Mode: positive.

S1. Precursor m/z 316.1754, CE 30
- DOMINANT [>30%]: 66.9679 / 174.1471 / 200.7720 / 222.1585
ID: Tentative composition C15H26NO6+. This scan alone may not settle the call. Much of the strong signal is not assigned to this ion. The spectrum may be mixed. Retention 368 s.

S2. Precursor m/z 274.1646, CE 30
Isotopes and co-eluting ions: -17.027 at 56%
- DOMINANT [>30%]: 113.0596 [C6H9O2+ (loss of C7H15NO3)] / 193.1228 [C12H17O2+ (loss of CH7NO3)] / 211.1315 [C12H19O3+ (loss of CH5NO2)] / 221.1158 [C13H17O3+ (loss of 2 H2O + NH3)] / 239.1284
ID: C13H24NO5+; most likely C13H20O5 as [M+NH4]+. No structure assigned. Retention 368 s.

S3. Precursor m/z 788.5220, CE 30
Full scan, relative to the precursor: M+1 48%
- DOMINANT [>30%]: 184.0732 [C5H15NO4P+]
- MINOR [<5%]: 86.0962
ID: Tentative composition C45H75NO8P+. Retention 368 s.

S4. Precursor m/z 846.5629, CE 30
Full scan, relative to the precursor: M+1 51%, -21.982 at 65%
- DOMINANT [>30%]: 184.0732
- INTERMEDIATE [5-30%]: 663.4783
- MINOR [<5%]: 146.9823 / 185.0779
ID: Tentative composition C46H82NNaO9P+. Another ion of the same compound would help confirm this. Retention 368 s.

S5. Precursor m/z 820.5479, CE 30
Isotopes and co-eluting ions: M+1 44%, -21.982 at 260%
- DOMINANT [>30%]: 184.0731 [C5H15NO4P+]
- INTERMEDIATE [5-30%]: 637.4783 [C34H70O8P+ (loss of C12H9NO)]
- MINOR [<5%]: 86.0962 [C5H12N+] / 761.4733 / 820.5449 [precursor]
ID: Likely the lipid PC 38:7;O (C46H78NO9P, [M+H]+). Retention 368 s.

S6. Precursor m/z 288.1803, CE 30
- DOMINANT [>30%]: 88.0755 [C4H10NO+] / 106.0856 [C4H12NO2+ (loss of C10H14O3)]
- INTERMEDIATE [5-30%]: 76.0500 / 79.9932 / 85.9114 / 213.7872 / 227.2006
ID: Ion formula C14H26NO5+; adduct and structure open. This scan alone may not settle the call. The spectrum may be mixed. Retention 369 s.

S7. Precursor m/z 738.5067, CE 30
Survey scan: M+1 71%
- DOMINANT [>30%]: 184.0731 [C5H15NO4P+]
- MINOR [<5%]: 86.0967 / 295.3662 / 423.7107
ID: Tentative composition C41H73NO8P+. Retention 368 s.

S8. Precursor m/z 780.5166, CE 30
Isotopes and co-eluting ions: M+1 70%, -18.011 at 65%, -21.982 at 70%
- DOMINANT [>30%]: 184.0733 [C5H15NO4P+] / 639.4960 [C41H67O5+ (loss of C2H8NO4P)]
- INTERMEDIATE [5-30%]: 95.0861 [C7H11+] / 417.8821 / 456.2797 / 683.7352 / 761.9504
ID: Tentative composition C43H75NO9P+. Class: Glycerophospholipids. Retention 368 s.

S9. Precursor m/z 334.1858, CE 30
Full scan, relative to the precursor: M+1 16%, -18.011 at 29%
- DOMINANT [>30%]: 97.0647 [C6H9O+] / 99.0438 [C5H7O2+] / 109.0652 [C7H9O+] / 113.0596 [C6H9O2+] / 206.8556
ID: Tentative composition C15H28NO7+. Retention 368 s.

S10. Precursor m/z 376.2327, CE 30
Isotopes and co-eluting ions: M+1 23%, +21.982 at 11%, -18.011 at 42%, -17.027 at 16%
- DOMINANT [>30%]: 87.9903 / 88.1118 / 97.0647 [C6H9O+] / 113.0598 [C6H9O2+] / 115.0754 [C6H11O2+]
ID: Tentative composition C18H34NO7+. Retention 368 s.

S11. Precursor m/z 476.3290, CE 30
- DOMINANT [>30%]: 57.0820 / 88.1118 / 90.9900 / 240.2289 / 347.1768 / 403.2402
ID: Tentative composition C28H47NO3P+. This scan alone may not settle the call. The spectrum may be mixed. Retention 368 s.

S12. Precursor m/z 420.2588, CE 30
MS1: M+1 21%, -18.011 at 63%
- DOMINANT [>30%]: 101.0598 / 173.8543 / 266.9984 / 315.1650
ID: Tentative composition C20H38NO8+. Retention 368 s.

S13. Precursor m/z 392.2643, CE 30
- DOMINANT [>30%]: 149.0230 [C8H5O3+] / 150.0266
- INTERMEDIATE [5-30%]: 57.0697 [C4H9+] / 71.0854 [C5H11+] / 88.1120 [C5H14N+] / 97.0646 [C6H9O+] / 113.0595 [C6H9O2+] / 167.0332 [C8H7O4+] / 168.0369
ID: Tentative composition C19H38NO7+. Another ion of the same compound would help confirm this. The spectrum may be mixed. Retention 368 s.

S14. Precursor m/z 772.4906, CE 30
- DOMINANT [>30%]: 184.0731 [C5H15NO4P+]
- INTERMEDIATE [5-30%]: 146.9815 / 589.4240 [C39H57O4+ (loss of C5H14NO4P)]
- MINOR [<5%]: 86.0963 [C5H12N+] / 184.0523 / 631.4991
ID: Tentative composition C44H71NO8P+. This scan alone may not settle the call. The spectrum may be mixed. Retention 366 s.

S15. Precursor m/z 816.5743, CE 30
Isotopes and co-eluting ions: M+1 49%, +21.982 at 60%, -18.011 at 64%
- DOMINANT [>30%]: 184.0732 [C5H15NO4P+]
ID: Tentative composition C44H83NO10P+. Class: Glycerophospholipids. Retention 368 s.

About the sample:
Sample origin: Caenorhabditis elegans
Acquired on: Thermo Orbitrap ID-X Tribrid
Material: whole worms (day 1 adults)
Method: positive mode lipidomics, C18
Genotype: wild type
Time: day 1 adult
Medium: NGM plates with OP50, 51 mM NaCl
Sample metadata: sample source: C.Elegans tissue
Study: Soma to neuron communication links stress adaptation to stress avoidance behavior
